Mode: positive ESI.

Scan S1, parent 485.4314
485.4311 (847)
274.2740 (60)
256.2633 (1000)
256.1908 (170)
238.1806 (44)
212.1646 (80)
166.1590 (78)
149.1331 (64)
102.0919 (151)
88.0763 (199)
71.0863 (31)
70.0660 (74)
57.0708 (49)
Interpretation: Tentative formulas, best first: C28H57N2O4+ (score 0.71, explains 88%). Under C28H57N2O4+: peaks explained: 274.2740 C16H36NO2+, 256.2633 C16H34NO+, 256.1908 C14H26NO3+, 238.1806 C14H24NO2+, 212.1646 C12H22NO2+, 166.1590 C11H20N+, 149.1331 C11H17+, 102.0919 C5H12NO+, 88.0763 C4H10NO+, 70.0660 C4H8N+, 57.0708 C4H9+. Energy setting: 27.5.

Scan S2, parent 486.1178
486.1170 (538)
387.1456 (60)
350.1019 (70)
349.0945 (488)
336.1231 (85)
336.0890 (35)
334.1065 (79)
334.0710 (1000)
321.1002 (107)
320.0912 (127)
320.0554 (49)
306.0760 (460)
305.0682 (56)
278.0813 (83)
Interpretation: Tentative formulas, best first: C27H20NO8+ (score 0.68, explains 88%); C19H24N3O10S+ (score 0.18, explains 91%). Under C27H20NO8+: main product ions: 350.1019 C20H16NO5+, 334.1065 C20H16NO4+, 334.0710 C19H12NO5+, 320.0912 C19H14NO4+, 320.0554 C18H10NO5+, 306.0760 C18H12NO4+, 278.0813 C17H12NO3+. Energy setting: 27.5.

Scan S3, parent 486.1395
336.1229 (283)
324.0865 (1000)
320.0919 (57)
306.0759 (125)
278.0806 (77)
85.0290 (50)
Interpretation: Ion C24H24NO10+, likely [M+H]+ of C24H23NO10; structure open. Estimated probability 0.73. Energy setting: 27.5.
Peak assignments: 336.1229 C20H18NO4+; 324.0865 C18H14NO5+; 320.0919 C19H14NO4+; 306.0759 C18H12NO4+; 278.0806 C17H12NO3+; 85.0290 C4H5O2+

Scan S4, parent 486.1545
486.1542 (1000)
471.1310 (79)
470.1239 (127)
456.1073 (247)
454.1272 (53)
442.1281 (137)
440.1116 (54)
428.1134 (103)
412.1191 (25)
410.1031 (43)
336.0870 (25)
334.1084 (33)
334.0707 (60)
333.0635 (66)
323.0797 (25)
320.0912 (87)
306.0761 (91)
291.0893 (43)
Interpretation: Ion C28H24NO7+, likely [M]+ of C28H24NO7; structure open. Estimated probability 0.72. Energy setting: 27.5.
Peak assignments: 486.1542 C28H24NO7+ precursor; 471.1310 C27H21NO7+•; 470.1239 C27H20NO7+; 456.1073 C26H18NO7+; 454.1272 C27H20NO6+; 442.1281 C26H20NO6+; 440.1116 C26H18NO6+; 428.1134 C25H18NO6+; 412.1191 C25H18NO5+; 410.1031 C25H16NO5+; 336.0870 C19H14NO5+; 334.1084 C20H16NO4+; 334.0707 C19H12NO5+; 333.0635 C19H11NO5+•; 323.0797 C18H13NO5+•; 320.0912 C19H14NO4+; 306.0761 C18H12NO4+; 291.0893 C18H13NO3+•

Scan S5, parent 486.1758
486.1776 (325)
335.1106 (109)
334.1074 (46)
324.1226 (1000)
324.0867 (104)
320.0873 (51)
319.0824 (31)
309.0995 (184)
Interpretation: Tentative composition C25H28NO9+. Estimated probability 0.69. Energy setting: 27.5.
Peak assignments: 486.1776 C25H28NO9+ precursor; 334.1074 C20H16NO4+; 324.1226 C19H18NO4+; 324.0867 C18H14NO5+; 309.0995 C18H15NO4+•

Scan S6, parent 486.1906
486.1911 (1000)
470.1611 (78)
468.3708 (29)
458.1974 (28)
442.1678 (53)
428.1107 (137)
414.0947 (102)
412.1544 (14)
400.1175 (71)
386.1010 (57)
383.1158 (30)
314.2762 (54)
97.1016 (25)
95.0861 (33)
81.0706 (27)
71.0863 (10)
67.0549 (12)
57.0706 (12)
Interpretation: Neutral losses: CO to 458.1974. By mass alone: 97.1016 C7H13+, 95.0861 C7H11+, 81.0706 C6H9+, 67.0549 C5H7+, 57.0706 C4H9+. Energy setting: 27.5.

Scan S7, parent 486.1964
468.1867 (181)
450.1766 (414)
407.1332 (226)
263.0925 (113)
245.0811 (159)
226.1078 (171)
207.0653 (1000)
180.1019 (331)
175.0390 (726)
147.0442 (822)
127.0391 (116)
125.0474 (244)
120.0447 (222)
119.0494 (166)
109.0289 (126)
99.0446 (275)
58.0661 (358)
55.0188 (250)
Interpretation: Tentative composition C22H32NO11+. Estimated probability 0.89. Energy setting: 27.5.
Peak assignments: 468.1867 C22H30NO10+; 450.1766 C22H28NO9+; 407.1332 C20H23O9+; 263.0925 C14H15O5+; 245.0811 C14H13O4+; 226.1078 C11H16NO4+; 207.0653 C11H11O4+; 180.1019 C10H14NO2+; 175.0390 C10H7O3+; 147.0442 C9H7O2+; 127.0391 C6H7O3+; 125.0474 C6H7NO2+•; 120.0447 C7H6NO+; 119.0494 C8H7O+; 109.0289 C6H5O2+; 99.0446 C5H7O2+; 58.0661 C3H8N+; 55.0188 C3H3O+

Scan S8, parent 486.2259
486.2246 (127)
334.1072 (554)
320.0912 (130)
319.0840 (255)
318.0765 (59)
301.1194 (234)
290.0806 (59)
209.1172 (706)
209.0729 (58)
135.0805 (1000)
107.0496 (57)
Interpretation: Tentative composition C24H37ClNO7+. Estimated probability 0.54. Energy setting: 27.5.
Peak assignments: 486.2246 C24H37ClNO7+ precursor; 320.0912 C13H19ClNO6+; 301.1194 C15H22ClO4+; 209.1172 C12H17O3+; 209.0729 C12H14ClO+; 135.0805 C9H11O+; 107.0496 C7H7O+

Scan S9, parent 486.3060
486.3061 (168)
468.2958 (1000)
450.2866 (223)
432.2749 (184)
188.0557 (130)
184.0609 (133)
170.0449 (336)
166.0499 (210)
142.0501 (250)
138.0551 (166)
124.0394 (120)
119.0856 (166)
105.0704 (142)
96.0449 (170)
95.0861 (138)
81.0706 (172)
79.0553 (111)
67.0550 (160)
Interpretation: Tentative composition C25H44NO8+. Estimated probability 0.77. Energy setting: 27.5.
Peak assignments: 486.3061 C25H44NO8+ precursor; 468.2958 C25H42NO7+; 450.2866 C25H40NO6+; 432.2749 C25H38NO5+; 188.0557 C7H10NO5+; 184.0609 C8H10NO4+; 170.0449 C7H8NO4+; 166.0499 C8H8NO3+; 142.0501 C6H8NO3+; 138.0551 C7H8NO2+; 124.0394 C6H6NO2+; 119.0856 C9H11+; 105.0704 C8H9+; 96.0449 C5H6NO+; 95.0861 C7H11+; 81.0706 C6H9+; 67.0550 C5H7+

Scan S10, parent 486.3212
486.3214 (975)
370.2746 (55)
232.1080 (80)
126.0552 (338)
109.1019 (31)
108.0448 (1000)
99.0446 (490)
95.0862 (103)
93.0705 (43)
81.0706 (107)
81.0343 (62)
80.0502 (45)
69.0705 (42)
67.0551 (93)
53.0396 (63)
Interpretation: Tentative composition C29H44NO5+. Estimated probability 0.82. Energy setting: 27.5.
Peak assignments: 486.3214 C29H44NO5+ precursor; 370.2746 C24H36NO2+; 126.0552 C6H8NO2+; 108.0448 C6H6NO+; 99.0446 C5H7O2+; 95.0862 C7H11+; 93.0705 C7H9+; 81.0706 C6H9+; 81.0343 C5H5O+; 80.0502 C5H6N+; 69.0705 C5H9+; 67.0551 C5H7+; 53.0396 C4H5+

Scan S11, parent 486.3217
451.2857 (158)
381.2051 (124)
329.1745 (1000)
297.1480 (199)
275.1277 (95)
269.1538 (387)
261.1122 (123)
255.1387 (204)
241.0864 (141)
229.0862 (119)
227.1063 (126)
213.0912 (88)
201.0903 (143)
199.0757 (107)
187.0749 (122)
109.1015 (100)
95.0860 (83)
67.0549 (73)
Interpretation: Tentative composition C29H44NO5+. Estimated probability 0.60. Energy setting: 27.5.
Peak assignments: 451.2857 C29H39O4+; 329.1745 C20H25O4+; 297.1480 C19H21O3+; 275.1277 C16H19O4+; 269.1538 C18H21O2+; 261.1122 C15H17O4+; 255.1387 C17H19O2+; 241.0864 C15H13O3+; 229.0862 C14H13O3+; 227.1063 C15H15O2+; 213.0912 C14H13O2+; 201.0903 C13H13O2+; 199.0757 C13H11O2+; 187.0749 C12H11O2+; 109.1015 C8H13+; 95.0860 C7H11+; 67.0549 C5H7+

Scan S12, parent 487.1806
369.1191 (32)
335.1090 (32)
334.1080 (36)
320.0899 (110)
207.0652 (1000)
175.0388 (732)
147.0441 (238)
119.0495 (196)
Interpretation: Ion C22H31O12+, likely [M+H]+ of C22H30O12; structure open. Estimated probability 0.89. Energy setting: 27.5.
Peak assignments: 320.0899 C16H16O7+•; 207.0652 C11H11O4+; 175.0388 C10H7O3+; 147.0441 C9H7O2+; 119.0495 C8H7O+

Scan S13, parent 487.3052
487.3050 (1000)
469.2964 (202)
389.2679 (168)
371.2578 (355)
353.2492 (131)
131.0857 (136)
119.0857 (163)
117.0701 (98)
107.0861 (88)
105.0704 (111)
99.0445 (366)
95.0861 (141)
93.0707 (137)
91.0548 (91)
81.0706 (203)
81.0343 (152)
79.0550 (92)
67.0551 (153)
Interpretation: Tentative composition C29H43O6+. Estimated probability 0.75. Energy setting: 27.5.
Peak assignments: 487.3050 C29H43O6+ precursor; 469.2964 C29H41O5+; 389.2679 C24H37O4+; 371.2578 C24H35O3+; 353.2492 C24H33O2+; 131.0857 C10H11+; 119.0857 C9H11+; 117.0701 C9H9+; 107.0861 C8H11+; 105.0704 C8H9+; 99.0445 C5H7O2+; 95.0861 C7H11+; 93.0707 C7H9+; 91.0548 C7H7+; 81.0706 C6H9+; 81.0343 C5H5O+; 79.0550 C6H7+; 67.0551 C5H7+

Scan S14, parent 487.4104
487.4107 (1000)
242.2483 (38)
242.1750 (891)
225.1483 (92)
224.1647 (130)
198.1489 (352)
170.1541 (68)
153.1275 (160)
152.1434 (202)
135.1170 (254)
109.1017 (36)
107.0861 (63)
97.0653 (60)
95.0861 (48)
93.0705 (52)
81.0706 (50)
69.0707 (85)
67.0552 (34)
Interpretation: Tentative composition C27H55N2O5+. Estimated probability 0.82. Energy setting: 27.5.
Peak assignments: 487.4107 C27H55N2O5+ precursor; 242.2483 C15H32NO+; 242.1750 C13H24NO3+; 225.1483 C13H21O3+; 224.1647 C13H22NO2+; 198.1489 C11H20NO2+; 170.1541 C10H20NO+; 153.1275 C10H17O+; 152.1434 C10H18N+; 135.1170 C10H15+; 109.1017 C8H13+; 107.0861 C8H11+; 97.0653 C6H9O+; 95.0861 C7H11+; 93.0705 C7H9+; 81.0706 C6H9+; 69.0707 C5H9+

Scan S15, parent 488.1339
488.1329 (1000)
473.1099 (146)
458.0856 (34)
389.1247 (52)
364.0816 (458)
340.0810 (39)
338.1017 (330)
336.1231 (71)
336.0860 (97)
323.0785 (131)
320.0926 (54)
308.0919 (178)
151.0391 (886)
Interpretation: Tentative formulas, best first: C27H22NO8+ (score 0.76, explains 96%). Under C27H22NO8+: fragment formulas: 364.0816 C20H14NO6+, 340.0810 C18H14NO6+, 338.1017 C19H16NO5+, 336.1231 C20H18NO4+, 336.0860 C19H14NO5+, 320.0926 C19H14NO4+, 308.0919 C18H14NO4+, 151.0391 C8H7O3+. Energy setting: 27.5.

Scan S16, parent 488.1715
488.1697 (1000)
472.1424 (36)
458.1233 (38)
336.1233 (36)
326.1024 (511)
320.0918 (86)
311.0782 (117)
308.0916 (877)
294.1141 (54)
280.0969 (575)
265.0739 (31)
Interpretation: Tentative formulas, best first: C23H31NNaO7S+ (score 0.16, explains 93%). Energy setting: 27.5.

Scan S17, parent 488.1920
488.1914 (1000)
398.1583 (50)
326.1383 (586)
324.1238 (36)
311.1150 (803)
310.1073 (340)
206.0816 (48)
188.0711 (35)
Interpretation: Ion C25H30NO9+, likely [M+H]+ of C25H29NO9; structure open. Estimated probability 0.74. Energy setting: 27.5.
Peak assignments: 488.1914 C25H30NO9+ precursor; 326.1383 C19H20NO4+; 324.1238 C19H18NO4+; 311.1150 C18H17NO4+•; 310.1073 C18H16NO4+; 206.0816 C11H12NO3+; 188.0711 C11H10NO2+

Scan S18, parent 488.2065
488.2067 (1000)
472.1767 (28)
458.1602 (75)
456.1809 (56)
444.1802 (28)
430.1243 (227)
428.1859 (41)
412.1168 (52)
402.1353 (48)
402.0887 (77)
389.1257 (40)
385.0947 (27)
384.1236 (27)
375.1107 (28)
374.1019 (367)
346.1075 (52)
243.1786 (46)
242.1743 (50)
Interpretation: Tentative composition C29H30NO6+. Estimated probability 0.80. Energy setting: 27.5.
Peak assignments: 488.2067 C29H30NO6+ precursor; 472.1767 C28H26NO6+; 458.1602 C27H24NO6+; 456.1809 C28H26NO5+; 444.1802 C27H26NO5+; 428.1859 C27H26NO4+; 402.1353 C24H20NO5+; 389.1257 C23H19NO5+•; 384.1236 C24H18NO4+; 374.1019 C22H16NO5+; 346.1075 C21H16NO4+

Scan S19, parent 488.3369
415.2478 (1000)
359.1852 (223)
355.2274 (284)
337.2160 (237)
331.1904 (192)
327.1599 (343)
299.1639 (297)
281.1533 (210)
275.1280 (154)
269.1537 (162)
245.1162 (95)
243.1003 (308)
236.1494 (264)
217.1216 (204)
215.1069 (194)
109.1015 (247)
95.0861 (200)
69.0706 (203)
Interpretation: Tentative composition C29H46NO5+. Estimated probability 0.65. Energy setting: 27.5.
Peak assignments: 415.2478 C25H35O5+; 359.1852 C21H27O5+; 355.2274 C23H31O3+; 331.1904 C20H27O4+; 299.1639 C19H23O3+; 275.1280 C16H19O4+; 269.1537 C18H21O2+; 236.1494 C10H22NO5+; 217.1216 C14H17O2+; 215.1069 C14H15O2+; 109.1015 C8H13+; 95.0861 C7H11+; 69.0706 C5H9+

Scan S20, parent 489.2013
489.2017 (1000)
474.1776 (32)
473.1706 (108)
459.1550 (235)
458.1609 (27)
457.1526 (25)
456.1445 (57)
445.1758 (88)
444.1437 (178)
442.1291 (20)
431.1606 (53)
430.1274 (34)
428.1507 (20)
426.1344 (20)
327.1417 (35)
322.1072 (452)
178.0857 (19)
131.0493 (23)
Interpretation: Tentative composition C28H29N2O6+. Estimated probability 0.65. Energy setting: 27.5.
Peak assignments: 489.2017 C28H29N2O6+ precursor; 473.1706 C27H25N2O6+; 459.1550 C26H23N2O6+; 458.1609 C27H24NO6+; 445.1758 C26H25N2O5+; 444.1437 C26H22NO6+; 431.1606 C25H23N2O5+; 430.1274 C25H20NO6+; 428.1507 C26H22NO5+; 426.1344 C26H20NO5+; 322.1072 C19H16NO4+; 178.0857 C10H12NO2+; 131.0493 C9H7O+

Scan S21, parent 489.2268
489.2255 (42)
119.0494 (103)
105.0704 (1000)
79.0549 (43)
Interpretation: By mass alone: 105.0704 C8H9+. Tentative formulas, best first: C22H37N2O8S+ (score 0.16, explains 100%). Energy setting: 27.5.

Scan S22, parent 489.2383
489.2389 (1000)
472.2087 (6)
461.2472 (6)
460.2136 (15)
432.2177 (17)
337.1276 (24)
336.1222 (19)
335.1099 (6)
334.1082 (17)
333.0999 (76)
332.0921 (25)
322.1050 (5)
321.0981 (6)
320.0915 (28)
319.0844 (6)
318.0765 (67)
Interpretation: Tentative formulas, best first: C29H33N2O5+ (score 0.89, explains 73%); C21H37N4O7S+ (score 0.11, explains 79%). Under C29H33N2O5+: peaks explained: 460.2136 C28H30NO5+, 432.2177 C27H30NO4+, 336.1222 C20H18NO4+, 334.1082 C20H16NO4+, 332.0921 C20H14NO4+, 320.0915 C19H14NO4+, 318.0765 C19H12NO4+. Energy setting: 27.5.

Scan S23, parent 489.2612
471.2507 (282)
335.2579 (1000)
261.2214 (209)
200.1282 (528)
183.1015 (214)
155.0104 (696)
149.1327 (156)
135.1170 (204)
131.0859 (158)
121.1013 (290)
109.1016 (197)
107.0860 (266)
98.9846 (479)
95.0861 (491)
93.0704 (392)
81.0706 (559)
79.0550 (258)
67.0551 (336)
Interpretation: Tentative composition C24H42O8P+. Estimated probability 0.79. Energy setting: 27.5.
Peak assignments: 471.2507 C24H40O7P+; 335.2579 C21H35O3+; 261.2214 C18H29O+; 183.1015 C10H15O3+; 155.0104 C3H8O5P+; 149.1327 C11H17+; 135.1170 C10H15+; 131.0859 C10H11+; 121.1013 C9H13+; 109.1016 C8H13+; 107.0860 C8H11+; 98.9846 H4O4P+; 95.0861 C7H11+; 93.0704 C7H9+; 81.0706 C6H9+; 79.0550 C6H7+; 67.0551 C5H7+

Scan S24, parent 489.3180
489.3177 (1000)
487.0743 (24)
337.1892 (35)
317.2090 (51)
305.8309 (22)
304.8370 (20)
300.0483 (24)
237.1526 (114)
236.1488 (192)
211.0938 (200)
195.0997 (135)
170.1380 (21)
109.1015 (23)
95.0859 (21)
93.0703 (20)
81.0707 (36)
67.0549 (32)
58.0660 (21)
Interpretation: By mass alone: 109.1015 C8H13+, 95.0859 C7H11+, 93.0703 C7H9+, 67.0549 C5H7+. Energy setting: 27.5.

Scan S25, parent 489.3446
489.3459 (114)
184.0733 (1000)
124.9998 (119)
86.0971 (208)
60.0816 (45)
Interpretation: Tentative composition C25H50N2O5P+. Estimated probability 0.82. Energy setting: 27.5.
Peak assignments: 489.3459 C25H50N2O5P+ precursor; 184.0733 C5H15NO4P+; 124.9998 C2H6O4P+; 86.0971 C5H12N+; 60.0816 C3H10N+

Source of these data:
Study organism: Coptis chinensis
Acquired on: Q Exactive
Title: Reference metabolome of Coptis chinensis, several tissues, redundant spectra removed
